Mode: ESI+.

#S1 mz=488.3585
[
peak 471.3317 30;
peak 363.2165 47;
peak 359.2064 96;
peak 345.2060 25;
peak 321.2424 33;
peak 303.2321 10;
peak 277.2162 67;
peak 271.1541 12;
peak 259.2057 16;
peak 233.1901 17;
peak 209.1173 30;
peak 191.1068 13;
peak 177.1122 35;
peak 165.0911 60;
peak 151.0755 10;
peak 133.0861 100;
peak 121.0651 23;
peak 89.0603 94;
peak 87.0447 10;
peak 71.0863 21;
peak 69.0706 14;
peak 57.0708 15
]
Precursor loses NH3 to 471.3317. Fragments: 359.2064 C18H31O7+, 165.0911 C10H13O2+. [M+NH4]+ of C26H46O7, probably CC(C)(C)CC(C)(C)c1ccc(OCCOCCOCCOCCOCCOCCO)cc1. Likely class: Benzene and substituted derivatives. Estimated probability 0.75. RT = 2864 s.
Chance of each structure for C26H46O7 [M+NH4]+: CC(C)(C)CC(C)(C)c1ccc(OCCOCCOCCOCCOCCOCCO)cc1, p=75%; not listed, p=25%

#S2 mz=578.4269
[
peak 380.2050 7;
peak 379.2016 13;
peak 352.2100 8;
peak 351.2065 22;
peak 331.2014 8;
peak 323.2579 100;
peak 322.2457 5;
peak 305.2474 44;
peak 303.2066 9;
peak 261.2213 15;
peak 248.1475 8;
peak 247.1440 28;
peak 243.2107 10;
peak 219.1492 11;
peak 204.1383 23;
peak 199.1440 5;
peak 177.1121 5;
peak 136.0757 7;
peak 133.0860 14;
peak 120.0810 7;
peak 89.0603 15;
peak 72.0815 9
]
Low-mass fragments fit 120.0810 C8H10N+, 89.0603 C4H9O2+, 72.0815 C4H10N+. Commonly read as 89.0603 (polyethylene glycol unit), though other structures fit. RT = 2880 s

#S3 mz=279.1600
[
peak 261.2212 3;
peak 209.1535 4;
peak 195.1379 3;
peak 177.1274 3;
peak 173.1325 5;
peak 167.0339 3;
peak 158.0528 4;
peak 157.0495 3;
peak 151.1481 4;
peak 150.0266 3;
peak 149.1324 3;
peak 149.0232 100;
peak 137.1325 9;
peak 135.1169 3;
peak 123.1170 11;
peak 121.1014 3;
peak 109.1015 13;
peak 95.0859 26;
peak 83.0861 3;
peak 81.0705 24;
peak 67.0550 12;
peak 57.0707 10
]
Main product ions: 149.0232 C8H5O3+, 95.0859 C7H11+, 81.0705 C6H9+. Likely formula C16H22O4 ([M+H]+, ion C16H23O4+). Estimated probability 0.76. RT = 2867 s.
Chance of each structure for C16H22O4 [M+H]+: Dibutyl phthalate, CCCCOC(=O)c1ccccc1C(=O)OCCCC, p=23%; Diisobutyl phthalate, CC(C)COC(=O)c1ccccc1C(=O)OCC(C)C, p=7%; not listed, p=70%

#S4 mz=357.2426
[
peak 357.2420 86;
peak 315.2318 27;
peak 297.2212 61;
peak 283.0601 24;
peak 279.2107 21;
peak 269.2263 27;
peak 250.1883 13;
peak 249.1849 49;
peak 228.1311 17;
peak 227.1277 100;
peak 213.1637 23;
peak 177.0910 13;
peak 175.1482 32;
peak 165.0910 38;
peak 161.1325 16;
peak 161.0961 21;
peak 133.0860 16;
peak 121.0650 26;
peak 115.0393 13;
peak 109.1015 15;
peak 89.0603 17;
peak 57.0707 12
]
Precursor loses C2H2O to 315.2318, C2H4O2 to 297.2212. Fragment formulas: 297.2212 C21H29O+, 249.1849 C16H25O2+, 175.1482 C13H19+, 165.0910 C10H13O2+. Ion formula probably C23H33O3+. Estimated probability 0.89. RT = 2889 s

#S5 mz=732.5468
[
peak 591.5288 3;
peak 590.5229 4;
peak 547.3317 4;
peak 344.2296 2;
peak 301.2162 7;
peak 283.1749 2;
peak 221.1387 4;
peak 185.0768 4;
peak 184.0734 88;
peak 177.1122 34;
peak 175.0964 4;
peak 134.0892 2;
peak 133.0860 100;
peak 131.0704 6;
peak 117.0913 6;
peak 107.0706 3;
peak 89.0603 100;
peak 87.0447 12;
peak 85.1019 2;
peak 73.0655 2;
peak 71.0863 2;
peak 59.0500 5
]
Low-mass fragments fit 117.0913 C6H13O2+, 89.0603 C4H9O2+, 87.0447 C4H7O2+. Commonly read as 89.0603 (polyethylene glycol unit), though other structures fit. RT = 2890 s

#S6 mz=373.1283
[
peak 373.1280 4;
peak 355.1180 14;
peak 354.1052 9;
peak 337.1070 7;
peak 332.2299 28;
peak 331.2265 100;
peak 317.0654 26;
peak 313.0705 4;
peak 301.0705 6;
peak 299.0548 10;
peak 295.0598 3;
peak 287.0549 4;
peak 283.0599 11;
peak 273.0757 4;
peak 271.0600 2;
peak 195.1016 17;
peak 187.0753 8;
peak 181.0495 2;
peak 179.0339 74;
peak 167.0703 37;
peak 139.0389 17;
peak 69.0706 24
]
Precursor loses H2O to 355.1180, C4H8 to 317.0654. Fragments: 179.0339 C9H7O4+, 167.0703 C9H11O3+. Likely formula C20H20O7 ([M+H]+, ion C20H21O7+). Estimated probability 0.98. RT = 2863 s

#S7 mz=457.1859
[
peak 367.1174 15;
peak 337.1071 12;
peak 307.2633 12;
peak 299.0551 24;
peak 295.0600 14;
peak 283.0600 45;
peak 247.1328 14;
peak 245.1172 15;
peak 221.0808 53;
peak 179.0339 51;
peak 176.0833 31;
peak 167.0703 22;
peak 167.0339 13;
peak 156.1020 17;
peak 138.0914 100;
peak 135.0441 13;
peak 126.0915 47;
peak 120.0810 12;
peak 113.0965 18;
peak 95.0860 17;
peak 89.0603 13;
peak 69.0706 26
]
Low-mass fragments fit 113.0965 C7H13O+, 95.0860 C7H11+, 69.0706 C5H9+. RT = 2877 s

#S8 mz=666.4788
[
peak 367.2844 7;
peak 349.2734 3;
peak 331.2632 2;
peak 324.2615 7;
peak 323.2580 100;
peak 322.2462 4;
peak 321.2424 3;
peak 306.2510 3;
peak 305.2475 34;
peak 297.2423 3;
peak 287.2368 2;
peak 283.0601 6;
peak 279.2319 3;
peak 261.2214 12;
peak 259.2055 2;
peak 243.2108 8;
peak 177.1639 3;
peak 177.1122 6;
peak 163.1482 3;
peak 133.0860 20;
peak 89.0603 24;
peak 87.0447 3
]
Fragments: 323.2580 C20H35O3+, 305.2475 C20H33O2+, 261.2214 C18H29O+, 243.2108 C18H27+, 133.0860 C6H13O3+, 89.0603 C4H9O2+. Ion formula probably C34H68NO11+. Estimated probability 0.74. RT = 2869 s.
Chance of each structure for C34H64O11 [M+NH4]+: O=CCCCCCCCC=CCCCCCCCC(=O)OCCOCCOCCOCCOCCOCCOCCOCCO (in silico), p=7%; CCCCCC1OC1CC=CCCCCCCCC(=O)OCCOCCOCCOCCOCCOCCOCCOCCO (in silico), p=4%; not listed, p=89%

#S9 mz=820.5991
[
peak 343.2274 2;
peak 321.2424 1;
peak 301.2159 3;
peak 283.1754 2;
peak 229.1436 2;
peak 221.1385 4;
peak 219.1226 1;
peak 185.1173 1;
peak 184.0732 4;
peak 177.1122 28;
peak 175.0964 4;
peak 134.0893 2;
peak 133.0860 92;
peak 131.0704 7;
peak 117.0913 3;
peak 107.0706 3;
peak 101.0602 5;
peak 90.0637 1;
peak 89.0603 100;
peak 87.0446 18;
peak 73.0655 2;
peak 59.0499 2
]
Low-mass fragments fit 101.0602 C5H9O2+, 89.0603 C4H9O2+, 87.0446 C4H7O2+. Commonly read as 89.0603 (polyethylene glycol unit), though other structures fit. RT = 2868 s

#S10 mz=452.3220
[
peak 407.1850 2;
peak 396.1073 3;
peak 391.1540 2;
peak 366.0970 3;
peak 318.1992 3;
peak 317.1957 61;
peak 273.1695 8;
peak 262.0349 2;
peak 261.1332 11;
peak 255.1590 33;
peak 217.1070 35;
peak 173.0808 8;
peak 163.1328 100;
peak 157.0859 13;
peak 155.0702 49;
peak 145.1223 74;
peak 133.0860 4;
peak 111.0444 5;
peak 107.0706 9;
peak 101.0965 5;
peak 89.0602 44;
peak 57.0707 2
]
Fragments: 163.1328 C8H19O3+, 155.0702 C8H11O3+, 145.1223 C8H17O2+, 89.0602 C4H9O2+. [M+NH4]+ of C22H42O8, probably Bis[2-(2-butoxyethoxy)ethyl] hexandioate, CCCCOCCOCCOC(=O)CCCCC(=O)OCCOCCOCCCC. Estimated probability 0.71. RT = 2866 s.
Chance of each structure for C22H42O8 [M+NH4]+: Bis[2-(2-butoxyethoxy)ethyl] hexandioate, CCCCOCCOCCOC(=O)CCCCC(=O)OCCOCCOCCCC, p=71%; bis[2-[2-(2-methylpropoxy)ethoxy]ethyl] hexanedioate, CC(C)COCCOCCOC(=O)CCCCC(=O)OCCOCCOCC(C)C, p=7%; bis[2-(2-butoxyethoxy)ethyl] 3-methylpentanedioate, CCCCOCCOCCOC(=O)CC(C)CC(=O)OCCOCCOCCCC, p=3%; not listed, p=19%

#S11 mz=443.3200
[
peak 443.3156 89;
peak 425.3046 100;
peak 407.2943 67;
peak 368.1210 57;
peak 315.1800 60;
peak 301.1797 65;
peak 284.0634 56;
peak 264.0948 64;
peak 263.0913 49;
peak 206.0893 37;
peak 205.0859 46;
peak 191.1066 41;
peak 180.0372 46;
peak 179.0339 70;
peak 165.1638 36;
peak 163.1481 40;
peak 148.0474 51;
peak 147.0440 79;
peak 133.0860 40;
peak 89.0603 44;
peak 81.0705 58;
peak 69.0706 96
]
Low-mass fragments fit 89.0603 C4H9O2+, 81.0705 C6H9+, 69.0706 C5H9+. Commonly read as 89.0603 (polyethylene glycol unit), though other structures fit. RT = 2874 s

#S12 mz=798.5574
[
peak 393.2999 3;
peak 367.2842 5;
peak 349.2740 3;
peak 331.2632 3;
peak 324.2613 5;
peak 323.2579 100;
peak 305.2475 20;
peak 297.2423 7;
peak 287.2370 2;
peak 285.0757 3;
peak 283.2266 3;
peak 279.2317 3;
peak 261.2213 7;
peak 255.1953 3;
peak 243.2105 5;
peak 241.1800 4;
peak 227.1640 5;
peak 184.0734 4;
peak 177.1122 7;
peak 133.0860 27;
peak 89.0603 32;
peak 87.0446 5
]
Peaks explained: 323.2579 C20H35O3+, 89.0603 C4H9O2+. Likely formula C40H76O14 ([M+NH4]+, ion C40H80NO14+). Estimated probability 0.77. RT = 2869 s

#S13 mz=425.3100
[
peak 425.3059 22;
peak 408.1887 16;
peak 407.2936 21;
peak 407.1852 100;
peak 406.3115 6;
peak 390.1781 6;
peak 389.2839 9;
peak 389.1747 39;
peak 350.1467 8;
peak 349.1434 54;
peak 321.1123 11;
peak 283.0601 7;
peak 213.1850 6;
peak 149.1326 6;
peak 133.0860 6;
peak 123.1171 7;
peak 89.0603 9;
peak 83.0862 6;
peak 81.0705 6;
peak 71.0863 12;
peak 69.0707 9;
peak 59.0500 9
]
Low-mass fragments fit 89.0603 C4H9O2+, 71.0863 C5H11+, 59.0500 C3H7O+. RT = 2855 s

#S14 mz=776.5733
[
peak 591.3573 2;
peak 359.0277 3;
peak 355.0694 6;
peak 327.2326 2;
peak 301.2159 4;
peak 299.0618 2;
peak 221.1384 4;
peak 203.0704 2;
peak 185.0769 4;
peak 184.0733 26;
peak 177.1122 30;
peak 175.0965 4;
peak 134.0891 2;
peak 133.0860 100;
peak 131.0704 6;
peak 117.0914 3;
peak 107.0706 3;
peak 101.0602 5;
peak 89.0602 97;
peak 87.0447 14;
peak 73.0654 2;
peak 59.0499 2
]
Main product ions: 177.1122 C8H17O4+, 133.0860 C6H13O3+, 89.0602 C4H9O2+, 87.0447 C4H7O2+. Ion formula probably C38H82NO14+. Likely class: Organooxygen compounds. Estimated probability 0.50. RT = 2873 s.
Chance of each structure for C38H78O14 [M+NH4]+: CCCCCCCCCCCCOCCOCCOCCOCCOCCOCCOCCOCCOCCOCCOCCOCCOCCO, p=42%; not listed, p=58%

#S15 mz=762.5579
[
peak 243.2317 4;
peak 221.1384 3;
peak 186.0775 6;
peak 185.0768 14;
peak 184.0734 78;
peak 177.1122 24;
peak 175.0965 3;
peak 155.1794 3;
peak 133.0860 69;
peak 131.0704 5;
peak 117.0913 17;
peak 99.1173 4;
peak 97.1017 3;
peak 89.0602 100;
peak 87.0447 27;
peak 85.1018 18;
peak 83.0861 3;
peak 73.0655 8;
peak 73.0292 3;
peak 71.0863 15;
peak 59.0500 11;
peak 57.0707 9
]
Low-mass fragments fit 89.0602 C4H9O2+, 87.0447 C4H7O2+, 85.1018 C6H13+. Commonly read as 89.0602 (polyethylene glycol unit), though other structures fit. RT = 2879 s

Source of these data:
Source: Aspergillus nidulans
MS platform: Q Exactive
Preparation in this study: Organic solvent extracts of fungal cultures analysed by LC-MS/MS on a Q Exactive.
Run details: genotype: wild type; extract: organic solvent extract; strain: FGSC A4
Title: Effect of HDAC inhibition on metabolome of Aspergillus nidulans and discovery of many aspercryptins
